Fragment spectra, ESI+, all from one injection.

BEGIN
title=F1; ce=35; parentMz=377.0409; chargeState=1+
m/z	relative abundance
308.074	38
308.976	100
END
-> Likely inorganic or metal-containing ion. A better scan would help confirm this. Observed at 8.3 min.

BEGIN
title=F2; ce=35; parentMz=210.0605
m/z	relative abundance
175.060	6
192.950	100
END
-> Likely inorganic or metal-containing ion. A better scan would help confirm this. Observed at 7.9 min.

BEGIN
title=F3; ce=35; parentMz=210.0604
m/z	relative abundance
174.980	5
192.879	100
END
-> Likely inorganic or metal-containing ion. A better scan would help confirm this. Observed at 7.9 min.

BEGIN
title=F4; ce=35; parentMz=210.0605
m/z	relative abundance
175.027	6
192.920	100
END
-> Likely inorganic or metal-containing ion. A better scan would help confirm this. Observed at 7.9 min.

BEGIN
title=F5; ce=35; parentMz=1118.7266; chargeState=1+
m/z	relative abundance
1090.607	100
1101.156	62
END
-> Ion formula probably C60H96N9O11+. This ion alone may not settle the call. Some main peaks are unassigned, so the spectrum may be mixed. Observed at 7.9 min.

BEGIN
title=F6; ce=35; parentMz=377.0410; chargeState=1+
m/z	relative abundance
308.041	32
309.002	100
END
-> Likely inorganic or metal-containing ion. A better scan would help confirm this. Observed at 8.1 min.

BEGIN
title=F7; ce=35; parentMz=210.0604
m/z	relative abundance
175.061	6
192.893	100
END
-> Likely inorganic or metal-containing ion. A better scan would help confirm this. Observed at 8.0 min.

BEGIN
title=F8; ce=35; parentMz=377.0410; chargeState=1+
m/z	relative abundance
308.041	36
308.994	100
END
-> Likely inorganic or metal-containing ion. A better scan would help confirm this. Observed at 8.1 min.

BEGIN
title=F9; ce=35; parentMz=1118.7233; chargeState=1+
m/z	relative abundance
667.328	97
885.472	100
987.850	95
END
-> Ion formula probably C60H96N9O11+. This ion alone may not settle the call. Observed at 7.8 min.

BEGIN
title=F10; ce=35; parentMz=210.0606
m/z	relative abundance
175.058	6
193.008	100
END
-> Likely inorganic or metal-containing ion. A better scan would help confirm this. Observed at 8.1 min.

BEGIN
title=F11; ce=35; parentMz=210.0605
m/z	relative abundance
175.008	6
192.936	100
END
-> Likely inorganic or metal-containing ion. A better scan would help confirm this. Observed at 8.1 min.

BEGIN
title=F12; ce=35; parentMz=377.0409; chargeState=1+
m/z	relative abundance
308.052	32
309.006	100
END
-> Likely inorganic or metal-containing ion. A better scan would help confirm this. Observed at 8.1 min.

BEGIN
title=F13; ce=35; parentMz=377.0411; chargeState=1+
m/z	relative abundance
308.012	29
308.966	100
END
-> Likely inorganic or metal-containing ion. A better scan would help confirm this. Observed at 8.2 min.

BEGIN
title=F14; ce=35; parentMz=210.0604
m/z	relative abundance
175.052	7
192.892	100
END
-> Likely inorganic or metal-containing ion. A better scan would help confirm this. Observed at 8.0 min.

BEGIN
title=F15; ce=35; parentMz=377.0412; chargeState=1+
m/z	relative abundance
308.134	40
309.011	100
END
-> Likely inorganic or metal-containing ion. A better scan would help confirm this. Observed at 8.1 min.

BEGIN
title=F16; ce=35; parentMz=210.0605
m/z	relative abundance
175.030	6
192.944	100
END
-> Likely inorganic or metal-containing ion. A better scan would help confirm this. Observed at 8.2 min.

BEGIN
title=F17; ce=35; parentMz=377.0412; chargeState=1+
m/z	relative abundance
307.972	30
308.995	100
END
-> Likely inorganic or metal-containing ion. A better scan would help confirm this. Observed at 8.2 min.

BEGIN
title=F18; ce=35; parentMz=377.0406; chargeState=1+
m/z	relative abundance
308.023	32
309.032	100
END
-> Likely inorganic or metal-containing ion. A better scan would help confirm this. Observed at 8.2 min.

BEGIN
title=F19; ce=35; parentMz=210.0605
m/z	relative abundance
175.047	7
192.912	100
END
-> Likely inorganic or metal-containing ion. A better scan would help confirm this. Observed at 8.0 min.

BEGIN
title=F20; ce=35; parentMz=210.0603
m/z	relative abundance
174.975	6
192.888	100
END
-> Likely inorganic or metal-containing ion. A better scan would help confirm this. Observed at 8.1 min.

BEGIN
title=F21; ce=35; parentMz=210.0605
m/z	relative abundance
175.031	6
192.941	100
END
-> Likely inorganic or metal-containing ion. A better scan would help confirm this. Observed at 8.2 min.

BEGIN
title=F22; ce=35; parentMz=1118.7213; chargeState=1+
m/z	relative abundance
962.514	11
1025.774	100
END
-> Ion formula probably C60H96N9O11+. This ion alone may not settle the call. Some main peaks are unassigned, so the spectrum may be mixed. Observed at 8.2 min.

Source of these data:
Source given for the study: Brassica oleracea var. capitata
Instrument: LTQ-FT (Thermo Fisher Scientific)
Sample metadata: organism: Brassica oleracea var. capitata; cultivar: Kanroku; tissue: leaf
Project: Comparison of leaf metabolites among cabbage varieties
